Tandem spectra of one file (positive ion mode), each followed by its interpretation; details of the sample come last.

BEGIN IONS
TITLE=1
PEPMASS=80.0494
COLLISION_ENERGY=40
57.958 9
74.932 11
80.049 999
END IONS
The ion is C5H6N+. A better scan would help confirm this. RT = 24.7 min

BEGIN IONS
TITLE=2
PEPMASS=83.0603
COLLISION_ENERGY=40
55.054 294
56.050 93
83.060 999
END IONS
C4H7N2+; most likely C4H6N2 as [M+H]+. No structure assigned. RT = 24.7 min

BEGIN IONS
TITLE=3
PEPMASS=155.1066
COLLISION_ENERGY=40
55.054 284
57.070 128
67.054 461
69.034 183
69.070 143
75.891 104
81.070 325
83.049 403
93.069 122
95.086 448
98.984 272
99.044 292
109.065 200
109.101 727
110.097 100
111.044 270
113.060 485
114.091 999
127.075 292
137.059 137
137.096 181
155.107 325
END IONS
C9H15O2+; most likely C9H14O2 as [M+H]+. No structure assigned. The spectrum may be mixed. RT = 24.7 min.
Peak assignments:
- m/z 55.054 C4H7+
- m/z 57.070 C4H9+
- m/z 67.054 C5H7+
- m/z 69.034 C4H5O+
- m/z 69.070 C5H9+
- m/z 81.070 C6H9+
- m/z 83.049 C5H7O+
- m/z 93.069 C7H9+
- m/z 95.086 C7H11+
- m/z 99.044 C5H7O2+
- m/z 109.065 C7H9O+
- m/z 109.101 C8H13+
- m/z 111.044 C6H7O2+
- m/z 113.060 C6H9O2+
- m/z 127.075 C7H11O2+
- m/z 137.096 C9H13O+
- m/z 155.107 C9H15O2+ (precursor)

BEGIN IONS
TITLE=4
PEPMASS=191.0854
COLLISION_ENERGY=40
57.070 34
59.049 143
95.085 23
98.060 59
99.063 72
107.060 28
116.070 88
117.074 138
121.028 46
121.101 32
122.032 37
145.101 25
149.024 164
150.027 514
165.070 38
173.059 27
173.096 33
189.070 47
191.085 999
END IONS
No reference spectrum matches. Formula: undetermined. Fragments with one fitting formula: 116.070 C5H10NO2+, 98.060 C5H8NO+, 59.049 C3H7O+, 57.070 C4H9+. The spectrum may be mixed. RT = 24.8 min

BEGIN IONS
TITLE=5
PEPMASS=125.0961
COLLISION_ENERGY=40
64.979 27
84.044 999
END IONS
Ion formula probably C8H13O+. The spectrum may be mixed. RT = 24.8 min

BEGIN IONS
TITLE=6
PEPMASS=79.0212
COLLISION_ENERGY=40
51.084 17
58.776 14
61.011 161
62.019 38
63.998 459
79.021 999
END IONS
[M+H]+ of C2H6OS; best candidate, uncertain: Dimethyl sulfoxide, C[S+](C)[O-]. RT = 24.8 min.
Peak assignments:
- m/z 61.011 C2H5S+
- m/z 79.021 C2H7OS+ (precursor)
Possible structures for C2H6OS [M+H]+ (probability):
- 65% Dimethyl sulfoxide, C[S+](C)[O-]
- 35% not listed

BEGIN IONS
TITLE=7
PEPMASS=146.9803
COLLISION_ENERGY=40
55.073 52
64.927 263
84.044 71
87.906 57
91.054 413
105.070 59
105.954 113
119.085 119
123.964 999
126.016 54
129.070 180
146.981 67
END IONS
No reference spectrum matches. Formula: undetermined. The spectrum may be mixed. RT = 24.8 min

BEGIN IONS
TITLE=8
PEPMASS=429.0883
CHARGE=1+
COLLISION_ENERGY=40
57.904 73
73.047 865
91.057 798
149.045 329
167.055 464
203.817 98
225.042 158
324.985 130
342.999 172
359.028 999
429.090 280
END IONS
Likely siloxane background ion. RT = 24.8 min

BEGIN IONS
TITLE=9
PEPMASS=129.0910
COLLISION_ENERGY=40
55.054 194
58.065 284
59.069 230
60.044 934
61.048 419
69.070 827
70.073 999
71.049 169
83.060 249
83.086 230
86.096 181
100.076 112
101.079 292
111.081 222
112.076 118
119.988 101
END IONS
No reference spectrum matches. Formula: undetermined. Precursor loses C2H4O2 to 69.070. Fragments with one fitting formula: 111.081 C7H11O+, 100.076 C5H10NO+, 83.086 C6H11+, 83.060 C4H7N2+, 71.049 C4H7O+, 69.070 C5H9+, 60.044 C2H6NO+, 58.065 C3H8N+, 55.054 C4H7+. The spectrum may be mixed. RT = 24.8 min

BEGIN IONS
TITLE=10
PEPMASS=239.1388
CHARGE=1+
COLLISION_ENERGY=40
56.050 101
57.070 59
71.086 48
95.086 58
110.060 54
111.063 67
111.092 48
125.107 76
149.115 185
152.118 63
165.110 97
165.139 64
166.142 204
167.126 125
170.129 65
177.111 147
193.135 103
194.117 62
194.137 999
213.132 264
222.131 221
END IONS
The ion is C12H19N2O3+. Another ion of the same compound would help confirm this. Some main peaks are unassigned, so the spectrum may be mixed. RT = 24.8 min

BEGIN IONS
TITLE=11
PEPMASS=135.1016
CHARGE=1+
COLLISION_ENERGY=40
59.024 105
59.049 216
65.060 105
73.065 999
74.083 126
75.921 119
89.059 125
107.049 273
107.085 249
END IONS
C6H15O3+; most likely C6H14O3 as [M+H]+. No structure assigned. A better scan would help confirm this. RT = 24.8 min.
Peak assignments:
- m/z 59.049 C3H7O+
- m/z 73.065 C4H9O+
- m/z 89.059 C4H9O2+
Possible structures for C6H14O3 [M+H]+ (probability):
- 30% Diglyme, COCCOCCOC
- 19% 1,2,6-Hexanetriol, OCCCCC(O)CO
- 7% 1-(1-methoxypropoxy)ethanol, CCC(OC)OC(C)O
- 44% not listed

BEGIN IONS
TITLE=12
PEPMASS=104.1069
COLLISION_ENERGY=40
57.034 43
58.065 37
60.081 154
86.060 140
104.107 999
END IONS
Likely Choline, C[N+](C)(C)CCO or a close isomer (C5H14NO, [M]+). Class: Organonitrogen compounds. The spectrum may be mixed. RT = 24.8 min.
Peak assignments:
- m/z 57.034 C3H5O+
- m/z 58.065 C3H8N+
- m/z 60.081 C3H10N+
- m/z 104.107 C5H14NO+ (precursor)
Possible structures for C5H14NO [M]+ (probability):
- 45% Choline, C[N+](C)(C)CCO
- 55% not listed

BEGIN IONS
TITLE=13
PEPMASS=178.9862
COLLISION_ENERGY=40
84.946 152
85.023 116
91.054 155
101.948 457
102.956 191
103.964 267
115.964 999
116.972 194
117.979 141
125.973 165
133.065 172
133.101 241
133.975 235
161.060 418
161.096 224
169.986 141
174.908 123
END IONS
Likely inorganic or metal-containing ion. RT = 24.8 min

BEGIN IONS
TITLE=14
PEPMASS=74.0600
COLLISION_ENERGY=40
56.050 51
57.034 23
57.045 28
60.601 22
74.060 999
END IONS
C3H8NO+; most likely C3H7NO as [M+H]+. No structure assigned. RT = 24.9 min.
Peak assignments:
- m/z 56.050 C3H6N+
- m/z 57.034 C3H5O+
- m/z 74.060 C3H8NO+ (precursor)
Possible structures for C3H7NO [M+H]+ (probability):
- 51% Aminoacetone, CC(=O)CN
- 49% not listed

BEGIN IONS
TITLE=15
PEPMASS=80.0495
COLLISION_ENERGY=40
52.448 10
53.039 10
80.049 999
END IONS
The ion is C5H6N+. Possibly formed in the source. RT = 24.9 min.
Peak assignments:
- m/z 53.039 C4H5+
- m/z 80.049 C5H6N+ (precursor)

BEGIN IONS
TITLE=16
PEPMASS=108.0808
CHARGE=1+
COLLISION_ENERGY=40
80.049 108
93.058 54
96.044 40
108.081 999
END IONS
C7H10N+; most likely C7H9N as [M+H]+. No structure assigned. RT = 24.9 min.
Peak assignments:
- m/z 80.049 C5H6N+
- m/z 93.058 C6H7N+•
- m/z 108.081 C7H10N+ (precursor)
Possible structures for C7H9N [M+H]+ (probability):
- 22% 3-ethylpyridine, CCc1cccnc1
- 10% 2-ethylpyridine, CCc1ccccn1
- 5% 4-Methylaniline, Cc1ccc(N)cc1
- 4% 4-ethylpyridine, CCc1ccncc1
- 3% o-Toluidine, Cc1ccccc1N
- 56% not listed

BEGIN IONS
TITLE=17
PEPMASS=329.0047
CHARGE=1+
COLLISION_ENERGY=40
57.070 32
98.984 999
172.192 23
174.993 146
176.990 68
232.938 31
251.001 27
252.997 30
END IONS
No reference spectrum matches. Formula candidates: C6H11N4O8P2+, score 0.87. If right, neutral C6H10N4O8P2, [M+H]+. RT = 24.9 min

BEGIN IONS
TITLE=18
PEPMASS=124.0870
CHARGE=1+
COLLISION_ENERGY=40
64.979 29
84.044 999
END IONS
Ion formula probably C6H10N3+. A better scan would help confirm this. Some main peaks are unassigned, so the spectrum may be mixed. RT = 24.9 min

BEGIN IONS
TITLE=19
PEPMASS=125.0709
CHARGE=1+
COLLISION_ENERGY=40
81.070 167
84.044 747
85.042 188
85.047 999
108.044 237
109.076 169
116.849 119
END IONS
The ion is C6H9N2O+. RT = 24.9 min

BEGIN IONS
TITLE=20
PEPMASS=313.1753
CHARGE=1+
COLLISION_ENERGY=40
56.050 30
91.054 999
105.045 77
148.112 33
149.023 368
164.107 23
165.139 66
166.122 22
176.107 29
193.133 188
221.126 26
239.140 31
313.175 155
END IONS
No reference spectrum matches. Formula candidates: C15H25N2O5+, score 0.95. If right, neutral C15H24N2O5, [M+H]+. Under C15H25N2O5+: assigned ions: 193.133 C11H17N2O+, 165.139 C10H17N2+, 149.023 C8H5O3+, 105.045 C6H5N2+, 91.054 C7H7+. The spectrum may be mixed. RT = 24.9 min

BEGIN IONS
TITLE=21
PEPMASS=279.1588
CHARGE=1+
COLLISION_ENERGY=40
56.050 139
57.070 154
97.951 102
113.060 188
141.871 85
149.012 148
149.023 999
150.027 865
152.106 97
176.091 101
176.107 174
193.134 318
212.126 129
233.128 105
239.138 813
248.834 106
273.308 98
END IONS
C16H23O4+; most likely C16H22O4 as [M+H]+. No structure assigned. Some main peaks are unassigned, so the spectrum may be mixed. RT = 24.9 min

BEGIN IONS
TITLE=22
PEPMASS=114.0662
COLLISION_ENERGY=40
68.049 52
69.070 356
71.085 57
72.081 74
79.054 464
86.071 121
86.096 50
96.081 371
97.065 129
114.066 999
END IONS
Ion formula probably C4H8N3O+. The call may need more than this one scan. The spectrum may be mixed. RT = 24.9 min

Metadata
Mass spectrometer: Thermo Q Exactive HF-X Orbitrap
Sample metadata: run type: pooled QC; method: data-dependent MS/MS, positive mode; material: Brain; chromatography: HILIC; SeQuant ZIC- pHILIC (150 x 2.1mm,5um)
Dataset: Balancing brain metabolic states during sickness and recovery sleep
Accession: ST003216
